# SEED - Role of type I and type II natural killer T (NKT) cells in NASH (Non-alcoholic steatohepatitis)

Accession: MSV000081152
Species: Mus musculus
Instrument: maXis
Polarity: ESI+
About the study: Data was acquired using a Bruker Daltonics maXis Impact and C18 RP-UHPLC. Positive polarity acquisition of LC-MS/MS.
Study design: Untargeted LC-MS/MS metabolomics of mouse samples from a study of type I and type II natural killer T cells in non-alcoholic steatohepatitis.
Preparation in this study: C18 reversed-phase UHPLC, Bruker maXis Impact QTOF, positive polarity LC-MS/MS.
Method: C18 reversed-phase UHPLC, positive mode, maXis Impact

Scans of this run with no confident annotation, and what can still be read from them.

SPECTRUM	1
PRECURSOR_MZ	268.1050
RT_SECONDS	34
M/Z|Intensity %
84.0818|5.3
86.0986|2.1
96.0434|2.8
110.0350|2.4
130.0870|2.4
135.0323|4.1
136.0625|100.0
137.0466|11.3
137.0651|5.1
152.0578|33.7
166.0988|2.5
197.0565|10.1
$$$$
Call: [M+H]+ of C10H13N5O4; best candidate, uncertain: Adenosine, Nc1ncnc2c1ncn2C1OC(CO)C(O)C1O. Class: Purine nucleosides. (p = 0.66).
Structure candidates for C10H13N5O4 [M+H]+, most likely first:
Adenosine, Nc1ncnc2c1ncn2C1OC(CO)C(O)C1O, p=0.66
something else, p=0.34
Assigned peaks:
84.0818: C5H10N+
136.0625: C5H6N5+
137.0466: C5H5N4O+
152.0578: C5H6N5O+
197.0565: C8H9N2O4+ loss of C2H5N3

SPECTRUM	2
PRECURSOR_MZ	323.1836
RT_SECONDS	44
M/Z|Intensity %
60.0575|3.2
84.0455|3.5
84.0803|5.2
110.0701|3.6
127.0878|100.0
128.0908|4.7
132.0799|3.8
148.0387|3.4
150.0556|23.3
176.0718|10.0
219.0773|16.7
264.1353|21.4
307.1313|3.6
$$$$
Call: Tentative composition C14H23N6O3+. (p = 0.58).
Assigned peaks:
84.0803: C5H10N+
127.0878: C6H11N2O+
150.0556: C8H8NO2+
176.0718: C10H10NO2+
219.0773: C11H11N2O3+
264.1353: C13H18N3O3+ loss of CH5N3

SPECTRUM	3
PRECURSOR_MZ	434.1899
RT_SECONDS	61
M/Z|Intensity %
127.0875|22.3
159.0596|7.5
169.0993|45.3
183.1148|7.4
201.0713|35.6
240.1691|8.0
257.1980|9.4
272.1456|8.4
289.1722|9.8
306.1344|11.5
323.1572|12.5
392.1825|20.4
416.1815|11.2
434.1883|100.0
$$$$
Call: Ion C17H32N5O4S2+, likely [M+H]+ of C17H31N5O4S2; structure open. A better scan would help confirm this. (p = 0.81).
Assigned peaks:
127.0875: C6H11N2O+
159.0596: C6H11N2OS+
169.0993: C8H13N2O2+
183.1148: C9H15N2O2+
240.1691: C7H22N5O4+
257.1980: C12H25N4O2+
272.1456: C12H22N3O2S+
289.1722: C12H25N4O2S+
392.1825: C15H30N5O3S2+ loss of C2H2O
416.1815: C17H30N5O3S2+ loss of H2O
434.1883: precursor

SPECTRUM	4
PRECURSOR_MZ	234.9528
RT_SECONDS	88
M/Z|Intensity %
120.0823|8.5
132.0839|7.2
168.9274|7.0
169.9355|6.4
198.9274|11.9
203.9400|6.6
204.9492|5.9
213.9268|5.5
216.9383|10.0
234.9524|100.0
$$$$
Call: Reads as inorganic or metal-containing ion. A better scan would help confirm this. (p = 0.74)

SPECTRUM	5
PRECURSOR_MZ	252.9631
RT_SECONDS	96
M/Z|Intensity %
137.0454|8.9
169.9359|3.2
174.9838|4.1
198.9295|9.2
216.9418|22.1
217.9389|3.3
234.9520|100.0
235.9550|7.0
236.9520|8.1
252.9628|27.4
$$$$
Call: Reads as inorganic or metal-containing ion. (p = 0.80)

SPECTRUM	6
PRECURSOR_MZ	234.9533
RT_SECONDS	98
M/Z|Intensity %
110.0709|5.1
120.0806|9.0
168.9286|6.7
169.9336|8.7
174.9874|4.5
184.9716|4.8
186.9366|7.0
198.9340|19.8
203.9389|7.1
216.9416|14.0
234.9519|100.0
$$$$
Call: Reads as inorganic or metal-containing ion. (p = 0.80)

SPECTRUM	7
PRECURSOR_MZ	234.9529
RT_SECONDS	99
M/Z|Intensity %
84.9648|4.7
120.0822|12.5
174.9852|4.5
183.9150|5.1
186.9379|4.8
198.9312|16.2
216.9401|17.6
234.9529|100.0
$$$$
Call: Reads as inorganic or metal-containing ion. (p = 0.80)

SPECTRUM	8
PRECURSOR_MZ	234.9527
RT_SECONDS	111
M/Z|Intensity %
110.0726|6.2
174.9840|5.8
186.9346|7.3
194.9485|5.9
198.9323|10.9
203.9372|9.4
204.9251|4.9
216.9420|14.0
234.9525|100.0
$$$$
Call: Reads as inorganic or metal-containing ion. (p = 0.80)

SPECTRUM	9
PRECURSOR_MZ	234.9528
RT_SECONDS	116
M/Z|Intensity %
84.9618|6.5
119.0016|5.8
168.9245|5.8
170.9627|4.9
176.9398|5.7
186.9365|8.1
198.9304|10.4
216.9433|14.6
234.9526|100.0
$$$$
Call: Reads as inorganic or metal-containing ion. (p = 0.80)

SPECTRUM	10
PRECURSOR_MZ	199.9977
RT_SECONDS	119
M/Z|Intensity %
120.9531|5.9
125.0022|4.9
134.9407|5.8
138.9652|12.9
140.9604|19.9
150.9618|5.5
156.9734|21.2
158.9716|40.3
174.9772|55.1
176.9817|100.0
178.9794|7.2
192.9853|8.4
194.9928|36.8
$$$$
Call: Reads as inorganic or metal-containing ion. (p = 0.80)

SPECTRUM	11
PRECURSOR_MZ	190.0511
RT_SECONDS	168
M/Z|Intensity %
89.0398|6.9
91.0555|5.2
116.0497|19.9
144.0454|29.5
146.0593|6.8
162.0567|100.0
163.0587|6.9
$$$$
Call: Likely Kynurenic acid, O=C(O)c1cc(=O)c2ccccc2[nH]1 (C10H7NO3, [M+H]+). Class: Quinolines and derivatives. (p = 0.79).
Structure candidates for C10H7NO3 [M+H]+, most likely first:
Kynurenic acid, O=C(O)c1cc(=O)c2ccccc2[nH]1, p=0.79
8-hydroxy-2-quinolinecarboxylic acid, O=C(O)c1ccc2cccc(O)c2n1, p=0.05
something else, p=0.16
Assigned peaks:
89.0398: C7H5+
91.0555: C7H7+ loss of C3HNO3
116.0497: C8H6N+ loss of C2H2O3
144.0454: C9H6NO+ loss of CH2O2
162.0567: C9H8NO2+ loss of CO

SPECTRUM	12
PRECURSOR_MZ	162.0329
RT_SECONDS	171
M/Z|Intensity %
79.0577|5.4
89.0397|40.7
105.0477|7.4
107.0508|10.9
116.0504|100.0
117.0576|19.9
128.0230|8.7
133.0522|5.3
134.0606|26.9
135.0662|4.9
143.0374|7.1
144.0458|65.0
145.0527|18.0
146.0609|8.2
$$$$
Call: Fragments with one fitting formula: 89.0397 C7H5+. No confident formula. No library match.

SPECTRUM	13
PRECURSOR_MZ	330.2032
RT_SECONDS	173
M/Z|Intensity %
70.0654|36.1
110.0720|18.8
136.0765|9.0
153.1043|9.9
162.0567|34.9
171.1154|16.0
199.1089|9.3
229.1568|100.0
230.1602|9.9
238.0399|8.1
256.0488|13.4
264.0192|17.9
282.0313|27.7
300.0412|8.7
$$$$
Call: Ion C15H28N3O5+, likely [M+H]+ of C15H27N3O5; structure open. Class: Carboxylic acids and derivatives. A better scan would help confirm this. (p = 0.88).
Assigned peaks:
70.0654: C4H8N+
110.0720: C5H8N3+
136.0765: C8H10NO+
153.1043: C8H13N2O+
162.0567: C9H8NO2+
171.1154: C8H15N2O2+
199.1089: C9H15N2O3+
229.1568: C11H21N2O3+

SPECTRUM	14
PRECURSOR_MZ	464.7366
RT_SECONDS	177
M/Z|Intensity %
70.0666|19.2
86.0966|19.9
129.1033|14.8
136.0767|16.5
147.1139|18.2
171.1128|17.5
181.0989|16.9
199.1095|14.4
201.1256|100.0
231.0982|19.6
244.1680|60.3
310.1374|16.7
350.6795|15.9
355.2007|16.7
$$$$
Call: Fragments with one fitting formula: 86.0966 C5H12N+, 70.0666 C4H8N+. Often a marker: 86.0966 (leucine or isoleucine immonium), 70.0666 (proline immonium); isomers are possible. No confident formula. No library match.

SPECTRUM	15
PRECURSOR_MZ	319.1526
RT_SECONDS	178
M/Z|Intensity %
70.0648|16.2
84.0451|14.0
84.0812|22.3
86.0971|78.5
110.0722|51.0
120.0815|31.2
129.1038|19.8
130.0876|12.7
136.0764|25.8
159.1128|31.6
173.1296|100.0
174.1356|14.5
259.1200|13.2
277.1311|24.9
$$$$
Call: Tentative composition C14H19N6O3+. A better scan would help confirm this. (p = 0.70).
Assigned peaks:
70.0648: C4H8N+
84.0451: C4H6NO+
84.0812: C5H10N+
86.0971: C5H12N+
110.0722: C5H8N3+
120.0815: C8H10N+
129.1038: C6H13N2O+
130.0876: C6H12NO2+
136.0764: C8H10NO+
259.1200: C13H15N4O2+ loss of CH4N2O
277.1311: C13H17N4O3+ loss of CH2N2

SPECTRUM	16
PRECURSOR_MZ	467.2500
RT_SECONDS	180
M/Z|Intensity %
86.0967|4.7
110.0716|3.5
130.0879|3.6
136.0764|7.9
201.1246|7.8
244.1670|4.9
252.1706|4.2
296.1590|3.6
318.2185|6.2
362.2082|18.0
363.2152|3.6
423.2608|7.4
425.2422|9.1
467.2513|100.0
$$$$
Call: Tentative composition C22H35N4O7+. (p = 0.58).
Structure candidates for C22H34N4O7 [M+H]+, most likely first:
CC(=O)NC(CCCCN=c1ccn(CCCCC(NC(C)=O)C(=O)O)c(C)c1O)C(=O)O, p=0.23
something else, p=0.77
Assigned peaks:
86.0967: C5H12N+
110.0716: C5H8N3+
130.0879: C6H12NO2+
136.0764: C8H10NO+
201.1246: C9H17N2O3+
244.1670: C11H22N3O3+
318.2185: C18H28N3O2+
362.2082: C19H28N3O4+
363.2152: C16H31N2O7+
423.2608: C21H35N4O5+ loss of CO2
425.2422: C20H33N4O6+ loss of C2H2O
467.2513: precursor

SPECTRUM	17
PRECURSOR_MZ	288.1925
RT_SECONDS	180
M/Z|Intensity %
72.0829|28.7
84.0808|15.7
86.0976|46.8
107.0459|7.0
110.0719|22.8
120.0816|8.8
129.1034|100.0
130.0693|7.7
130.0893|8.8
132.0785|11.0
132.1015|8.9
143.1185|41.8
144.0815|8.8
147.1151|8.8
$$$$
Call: Ion C13H26N3O4+, likely [M+H]+ of C13H25N3O4; structure open. Class: Carboxylic acids and derivatives. (p = 0.80).
Structure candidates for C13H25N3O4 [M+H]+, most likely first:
Gly-Ile-Val, CCC(C)C(NC(=O)CN)C(=O)NC(C(=O)O)C(C)C, p=0.16
Gly-Val-Ile, CCC(C)C(NC(=O)C(NC(=O)CN)C(C)C)C(=O)O, p=0.12
Val-Gly-Ile, CCC(C)C(NC(=O)CNC(=O)C(N)C(C)C)C(=O)O, p=0.10
Gly-Leu-Val, CC(C)CC(NC(=O)CN)C(=O)NC(C(=O)O)C(C)C, p=0.04
something else, p=0.58
Assigned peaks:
84.0808: C5H10N+
86.0976: C5H12N+
107.0459: C2H7N2O3+
110.0719: C5H8N3+
120.0816: C8H10N+
129.1034: C6H13N2O+
132.0785: C4H10N3O2+
143.1185: C7H15N2O+
144.0815: C10H10N+
147.1151: C6H15N2O2+

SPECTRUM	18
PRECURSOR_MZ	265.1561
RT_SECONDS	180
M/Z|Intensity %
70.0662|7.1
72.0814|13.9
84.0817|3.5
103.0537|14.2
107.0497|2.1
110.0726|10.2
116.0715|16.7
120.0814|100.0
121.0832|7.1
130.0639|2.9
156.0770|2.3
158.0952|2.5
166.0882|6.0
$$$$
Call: Ion C14H21N2O3+, likely [M+H]+ of C14H20N2O3; structure open. Class: Carboxylic acids and derivatives. (p = 0.96).
Structure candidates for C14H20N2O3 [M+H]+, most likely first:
Valylphenylalanine, CC(C)C(N)C(=O)NC(Cc1ccccc1)C(=O)O, p=0.10
something else, p=0.90
Assigned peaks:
70.0662: C4H8N+
72.0814: C4H10N+
103.0537: C8H7+
116.0715: C5H10NO2+
120.0814: C8H10N+
166.0882: C9H12NO2+ loss of C5H9NO

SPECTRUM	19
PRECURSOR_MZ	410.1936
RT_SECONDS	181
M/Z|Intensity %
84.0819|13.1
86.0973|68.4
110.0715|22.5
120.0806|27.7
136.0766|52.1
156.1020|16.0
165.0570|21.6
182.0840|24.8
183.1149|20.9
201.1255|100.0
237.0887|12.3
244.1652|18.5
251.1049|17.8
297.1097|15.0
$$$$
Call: Tentatively Asp-Ile-Tyr, CCC(C)C(NC(=O)C(N)CC(=O)O)C(=O)NC(Cc1ccc(O)cc1)C(=O)O or a related isomer (C19H27N3O7, [M+H]+). Class: Polypeptides. (p = 0.52).
Structure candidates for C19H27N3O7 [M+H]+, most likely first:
Asp-Ile-Tyr, CCC(C)C(NC(=O)C(N)CC(=O)O)C(=O)NC(Cc1ccc(O)cc1)C(=O)O, p=0.32
Asp-Leu-Tyr, CC(C)CC(NC(=O)C(N)CC(=O)O)C(=O)NC(Cc1ccc(O)cc1)C(=O)O, p=0.08
something else, p=0.60
Assigned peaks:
84.0819: C5H10N+
86.0973: C5H12N+
110.0715: C5H8N3+
120.0806: C8H10N+
136.0766: C8H10NO+
156.1020: C8H14NO2+
165.0570: C9H9O3+
182.0840: C12H10N2+•
183.1149: C9H15N2O2+
201.1255: C9H17N2O3+
237.0887: C11H13N2O4+
251.1049: C12H15N2O4+
297.1097: C13H17N2O6+

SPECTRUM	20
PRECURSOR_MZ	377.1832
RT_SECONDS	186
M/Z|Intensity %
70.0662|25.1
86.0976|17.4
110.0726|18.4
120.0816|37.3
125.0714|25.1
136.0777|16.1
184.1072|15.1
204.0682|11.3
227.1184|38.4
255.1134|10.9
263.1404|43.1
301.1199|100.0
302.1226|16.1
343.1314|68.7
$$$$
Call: Tentatively Asn-Pro-Phe, NC(=O)CC(N)C(=O)N1CCCC1C(=O)NC(Cc1ccccc1)C(=O)O or a related isomer (C18H24N4O5, [M+H]+). (p = 0.68).
Structure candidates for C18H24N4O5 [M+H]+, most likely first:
Asn-Pro-Phe, NC(=O)CC(N)C(=O)N1CCCC1C(=O)NC(Cc1ccccc1)C(=O)O, p=0.68
something else, p=0.32
Assigned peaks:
70.0662: C4H8N+
86.0976: C5H12N+
110.0726: C5H8N3+
120.0816: C8H10N+
125.0714: C6H9N2O+
136.0777: C8H10NO+
204.0682: C11H10NO3+
227.1184: C14H15N2O+
255.1134: C15H15N2O2+
263.1404: C14H19N2O3+
301.1199: C16H17N2O4+ loss of C2H8N2O

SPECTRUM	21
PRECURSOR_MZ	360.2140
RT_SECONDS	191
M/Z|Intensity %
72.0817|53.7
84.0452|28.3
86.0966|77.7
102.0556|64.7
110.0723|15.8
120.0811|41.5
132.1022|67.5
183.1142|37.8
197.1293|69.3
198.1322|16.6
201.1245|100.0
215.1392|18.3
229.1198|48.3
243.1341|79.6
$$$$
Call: Tentatively Glu-Leu-Val, CC(C)CC(NC(=O)C(N)CCC(=O)O)C(=O)NC(C(=O)O)C(C)C or a related isomer (C16H29N3O6, [M+H]+). (p = 0.52).
Structure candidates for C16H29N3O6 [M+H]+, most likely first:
Val-Glu-Leu, CC(C)CC(NC(=O)C(CCC(=O)O)NC(=O)C(N)C(C)C)C(=O)O, p=0.11
Glu-Leu-Val, CC(C)CC(NC(=O)C(N)CCC(=O)O)C(=O)NC(C(=O)O)C(C)C, p=0.06
Val-Glu-Ile, CCC(C)C(NC(=O)C(CCC(=O)O)NC(=O)C(N)C(C)C)C(=O)O, p=0.06
Glu-Val-Leu, CC(C)CC(NC(=O)C(NC(=O)C(N)CCC(=O)O)C(C)C)C(=O)O, p=0.04
Glu-Ile-Val, CCC(C)C(NC(=O)C(N)CCC(=O)O)C(=O)NC(C(=O)O)C(C)C, p=0.03
something else, p=0.70
Assigned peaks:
72.0817: C4H10N+
84.0452: C4H6NO+
86.0966: C5H12N+
102.0556: C4H8NO2+
110.0723: C5H8N3+
120.0811: C8H10N+
132.1022: C6H14NO2+
183.1142: C9H15N2O2+
197.1293: C10H17N2O2+
201.1245: C9H17N2O3+
215.1392: C10H19N2O3+
229.1198: C10H17N2O4+
243.1341: C11H19N2O4+

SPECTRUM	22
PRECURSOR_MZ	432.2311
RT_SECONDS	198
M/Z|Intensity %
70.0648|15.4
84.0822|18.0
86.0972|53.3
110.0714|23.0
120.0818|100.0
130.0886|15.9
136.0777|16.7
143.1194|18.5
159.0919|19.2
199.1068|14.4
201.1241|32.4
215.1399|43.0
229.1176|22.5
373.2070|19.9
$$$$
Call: Fragments with one fitting formula: 136.0777 C8H10NO+, 120.0818 C8H10N+, 86.0972 C5H12N+, 84.0822 C5H10N+, 70.0648 C4H8N+. Often a marker: 136.0777 (tyrosine immonium), 120.0818 (phenylalanine immonium), 86.0972 (leucine or isoleucine immonium); isomers are possible. No confident formula. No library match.

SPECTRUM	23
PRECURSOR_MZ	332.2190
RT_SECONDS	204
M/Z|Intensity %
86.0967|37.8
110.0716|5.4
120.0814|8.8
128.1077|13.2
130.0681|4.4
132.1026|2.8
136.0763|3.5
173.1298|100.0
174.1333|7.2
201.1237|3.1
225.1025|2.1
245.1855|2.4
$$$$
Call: Tentatively Ser-Ile-Leu, CCC(C)C(NC(=O)C(N)CO)C(=O)NC(CC(C)C)C(=O)O or a related isomer (C15H29N3O5, [M+H]+). Class: Carboxylic acids and derivatives. (p = 0.51).
Structure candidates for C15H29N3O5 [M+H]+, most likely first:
Ser-Ile-Ile, CCC(C)C(NC(=O)C(NC(=O)C(N)CO)C(C)CC)C(=O)O, p=0.16
Ser-Ile-Leu, CCC(C)C(NC(=O)C(N)CO)C(=O)NC(CC(C)C)C(=O)O, p=0.10
Ser-Leu-Leu, CC(C)CC(NC(=O)C(CC(C)C)NC(=O)C(N)CO)C(=O)O, p=0.04
Ser-Leu-Ile, CCC(C)C(NC(=O)C(CC(C)C)NC(=O)C(N)CO)C(=O)O, p=0.04
something else, p=0.66
Assigned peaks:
86.0967: C5H12N+
110.0716: C5H8N3+
120.0814: C8H10N+
128.1077: C7H14NO+
173.1298: C8H17N2O2+

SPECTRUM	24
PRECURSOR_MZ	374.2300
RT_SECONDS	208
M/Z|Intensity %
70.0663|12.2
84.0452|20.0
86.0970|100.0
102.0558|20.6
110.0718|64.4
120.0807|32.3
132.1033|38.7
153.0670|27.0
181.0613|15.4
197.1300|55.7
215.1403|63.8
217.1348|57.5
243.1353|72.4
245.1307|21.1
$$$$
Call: Ion C17H32N3O6+, likely [M+H]+ of C17H31N3O6; structure open. (p = 0.77).
Structure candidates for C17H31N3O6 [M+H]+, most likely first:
Ile-Glu-Ile, CCC(C)C(N)C(=O)NC(CCC(=O)O)C(=O)NC(C(=O)O)C(C)CC, p=0.15
Leu-Glu-Ile, CCC(C)C(NC(=O)C(CCC(=O)O)NC(=O)C(N)CC(C)C)C(=O)O, p=0.10
Glu-Ile-Leu, CCC(C)C(NC(=O)C(N)CCC(=O)O)C(=O)NC(CC(C)C)C(=O)O, p=0.10
Ile-Glu-Leu, CCC(C)C(N)C(=O)NC(CCC(=O)O)C(=O)NC(CC(C)C)C(=O)O, p=0.09
Leu-Glu-Leu, CC(C)CC(N)C(=O)NC(CCC(=O)O)C(=O)NC(CC(C)C)C(=O)O, p=0.09
something else, p=0.47
Assigned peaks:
70.0663: C4H8N+
84.0452: C4H6NO+
86.0970: C5H12N+
102.0558: C4H8NO2+
110.0718: C5H8N3+
120.0807: C8H10N+
132.1033: C6H14NO2+
153.0670: C7H9N2O2+
181.0613: C8H9N2O3+
197.1300: C10H17N2O2+
215.1403: C10H19N2O3+
243.1353: C11H19N2O4+
245.1307: C14H17N2O2+

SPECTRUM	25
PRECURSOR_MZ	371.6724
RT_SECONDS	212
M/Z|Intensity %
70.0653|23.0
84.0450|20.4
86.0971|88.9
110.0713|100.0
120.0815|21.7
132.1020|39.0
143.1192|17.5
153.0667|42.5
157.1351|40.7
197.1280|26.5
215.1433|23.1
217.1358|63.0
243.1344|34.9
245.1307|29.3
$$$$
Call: Fragments with one fitting formula: 120.0815 C8H10N+, 86.0971 C5H12N+, 84.0450 C4H6NO+, 70.0653 C4H8N+. Often a marker: 120.0815 (phenylalanine immonium), 86.0971 (leucine or isoleucine immonium), 84.0450 (glutamate or glutamine fragment); isomers are possible. No confident formula. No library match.

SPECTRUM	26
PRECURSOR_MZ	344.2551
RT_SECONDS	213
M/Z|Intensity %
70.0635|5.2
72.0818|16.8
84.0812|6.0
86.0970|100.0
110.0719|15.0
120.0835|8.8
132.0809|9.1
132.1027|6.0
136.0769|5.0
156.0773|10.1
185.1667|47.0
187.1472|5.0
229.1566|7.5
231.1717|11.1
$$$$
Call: Tentatively Val-Leu-Ile, CCC(C)C(NC(=O)C(CC(C)C)NC(=O)C(N)C(C)C)C(=O)O or a related isomer (C17H33N3O4, [M+H]+). Class: Polypeptides. (p = 0.51).
Structure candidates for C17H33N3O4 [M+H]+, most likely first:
Val-Ile-Ile, CCC(C)C(NC(=O)C(NC(=O)C(N)C(C)C)C(C)CC)C(=O)O, p=0.06
Val-Ile-Leu, CCC(C)C(NC(=O)C(N)C(C)C)C(=O)NC(CC(C)C)C(=O)O, p=0.04
Val-Leu-Ile, CCC(C)C(NC(=O)C(CC(C)C)NC(=O)C(N)C(C)C)C(=O)O, p=0.03
something else, p=0.87
Assigned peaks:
72.0818: C4H10N+
84.0812: C5H10N+
86.0970: C5H12N+
110.0719: C5H8N3+
132.0809: C9H10N+
132.1027: C6H14NO2+
136.0769: C8H10NO+
156.0773: C6H10N3O2+
185.1667: C10H21N2O+
229.1566: C11H21N2O3+
231.1717: C11H23N2O3+

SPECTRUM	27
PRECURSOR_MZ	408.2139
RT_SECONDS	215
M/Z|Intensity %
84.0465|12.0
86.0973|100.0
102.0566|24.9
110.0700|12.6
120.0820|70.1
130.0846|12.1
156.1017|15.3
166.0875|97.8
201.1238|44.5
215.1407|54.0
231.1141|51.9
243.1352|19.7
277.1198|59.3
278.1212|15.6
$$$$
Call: Ion C20H30N3O6+, likely [M+H]+ of C20H29N3O6; structure open. (p = 0.97).
Structure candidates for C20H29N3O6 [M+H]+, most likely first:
Ile-Glu-Phe, CCC(C)C(N)C(=O)NC(CCC(=O)O)C(=O)NC(Cc1ccccc1)C(=O)O, p=0.17
Leu-Glu-Phe, CC(C)CC(N)C(=O)NC(CCC(=O)O)C(=O)NC(Cc1ccccc1)C(=O)O, p=0.13
something else, p=0.70
Assigned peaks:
86.0973: C5H12N+
102.0566: C4H8NO2+
120.0820: C8H10N+
166.0875: C9H12NO2+
201.1238: C9H17N2O3+
215.1407: C10H19N2O3+
231.1141: C13H15N2O2+
243.1352: C11H19N2O4+
277.1198: C14H17N2O4+

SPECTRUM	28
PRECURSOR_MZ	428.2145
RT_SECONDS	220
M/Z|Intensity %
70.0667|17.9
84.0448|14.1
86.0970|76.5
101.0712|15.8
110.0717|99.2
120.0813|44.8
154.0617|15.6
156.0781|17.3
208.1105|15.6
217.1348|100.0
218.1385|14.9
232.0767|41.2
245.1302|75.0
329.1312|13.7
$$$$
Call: Fragments with one fitting formula: 120.0813 C8H10N+, 101.0712 C4H9N2O+, 86.0970 C5H12N+, 84.0448 C4H6NO+, 70.0667 C4H8N+. Often a marker: 120.0813 (phenylalanine immonium), 86.0970 (leucine or isoleucine immonium), 70.0667 (proline immonium); isomers are possible. No confident formula. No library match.

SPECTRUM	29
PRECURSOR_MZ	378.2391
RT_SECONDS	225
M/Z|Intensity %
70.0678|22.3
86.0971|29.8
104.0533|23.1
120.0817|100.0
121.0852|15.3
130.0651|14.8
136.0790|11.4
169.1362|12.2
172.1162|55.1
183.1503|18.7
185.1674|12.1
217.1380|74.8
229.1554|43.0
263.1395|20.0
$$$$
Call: Tentatively Phe-Leu-Val, CC(C)CC(NC(=O)C(N)Cc1ccccc1)C(=O)NC(C(=O)O)C(C)C or a related isomer (C20H31N3O4, [M+H]+). (p = 0.51).
Assigned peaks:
86.0971: C5H12N+
120.0817: C8H10N+
130.0651: C9H8N+
183.1503: C10H19N2O+
185.1674: C10H21N2O+
229.1554: C11H21N2O3+
263.1395: C14H19N2O3+
